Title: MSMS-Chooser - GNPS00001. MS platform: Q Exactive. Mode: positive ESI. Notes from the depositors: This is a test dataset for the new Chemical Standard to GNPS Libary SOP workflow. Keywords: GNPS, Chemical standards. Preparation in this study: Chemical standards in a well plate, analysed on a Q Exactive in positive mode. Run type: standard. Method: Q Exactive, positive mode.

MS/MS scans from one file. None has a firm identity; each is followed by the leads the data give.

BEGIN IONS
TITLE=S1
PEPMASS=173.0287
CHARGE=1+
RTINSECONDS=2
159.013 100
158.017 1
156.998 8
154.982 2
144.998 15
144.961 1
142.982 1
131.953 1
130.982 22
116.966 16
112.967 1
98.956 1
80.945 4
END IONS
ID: Likely magnesium adduct ion: MgC4H6N4ONa+. Estimated probability 0.83.

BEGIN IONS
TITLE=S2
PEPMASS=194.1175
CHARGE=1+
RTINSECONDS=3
194.118 100 precursor
166.985 1
135.044 52 C8H7O2+ (C3H9N lost)
107.049 2 C7H7O+ (C4H9NO lost)
84.960 3
61.962 1
58.066 15 C3H8N+ (C8H8O2 lost)
END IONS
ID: Tentatively (4-carboxyphenyl)methyl-trimethylazanium, C[N+](C)(C)Cc1ccc(C(=O)O)cc1 (C11H16NO2, [M]+). Estimated probability 0.58.
Ranked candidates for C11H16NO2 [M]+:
  (4-carboxyphenyl)methyl-trimethylazanium, C[N+](C)(C)Cc1ccc(C(=O)O)cc1 58%
  (3-carboxyphenyl)methyl-trimethylazanium, C[N+](C)(C)Cc1cccc(C(=O)O)c1 6%
  not listed 36%

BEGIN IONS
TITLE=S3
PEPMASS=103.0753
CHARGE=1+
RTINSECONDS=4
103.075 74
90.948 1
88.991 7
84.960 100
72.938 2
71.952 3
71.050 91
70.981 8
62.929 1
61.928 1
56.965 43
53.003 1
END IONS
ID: C5H11O2+; most likely C5H10O2 as [M+H]+. No structure assigned.

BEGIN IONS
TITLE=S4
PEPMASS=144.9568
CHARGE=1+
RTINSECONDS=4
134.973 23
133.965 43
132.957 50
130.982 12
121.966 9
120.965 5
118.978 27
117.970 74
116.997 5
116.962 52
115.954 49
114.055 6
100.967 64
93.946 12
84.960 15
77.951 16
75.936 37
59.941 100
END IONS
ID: Reads as inorganic or metal-containing ion. Estimated probability 0.80.

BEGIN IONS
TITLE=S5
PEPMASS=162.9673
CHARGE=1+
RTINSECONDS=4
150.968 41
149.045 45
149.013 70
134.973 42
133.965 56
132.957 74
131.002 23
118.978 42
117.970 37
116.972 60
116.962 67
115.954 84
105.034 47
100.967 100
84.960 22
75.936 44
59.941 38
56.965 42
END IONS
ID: Reads as inorganic or metal-containing ion. Estimated probability 0.80.

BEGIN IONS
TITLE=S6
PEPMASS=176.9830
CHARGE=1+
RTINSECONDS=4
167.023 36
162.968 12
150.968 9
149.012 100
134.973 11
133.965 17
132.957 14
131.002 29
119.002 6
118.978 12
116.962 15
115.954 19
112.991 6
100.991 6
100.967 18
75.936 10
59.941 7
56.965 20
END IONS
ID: Reads as inorganic or metal-containing ion. Estimated probability 0.80.

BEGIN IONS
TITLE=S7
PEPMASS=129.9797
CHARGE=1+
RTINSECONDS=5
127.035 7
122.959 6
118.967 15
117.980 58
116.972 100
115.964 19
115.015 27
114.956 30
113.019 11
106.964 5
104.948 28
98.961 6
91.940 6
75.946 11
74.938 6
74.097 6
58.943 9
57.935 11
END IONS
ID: Reads as inorganic or metal-containing ion. Estimated probability 0.80.

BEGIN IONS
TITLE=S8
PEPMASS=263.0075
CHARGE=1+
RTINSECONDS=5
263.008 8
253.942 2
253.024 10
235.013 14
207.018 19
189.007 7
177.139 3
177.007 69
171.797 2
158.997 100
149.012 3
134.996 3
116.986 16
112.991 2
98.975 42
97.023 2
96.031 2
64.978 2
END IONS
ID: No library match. Formula: undetermined. Precursor loses CO to 235.013, C3H2O3 to 177.007.
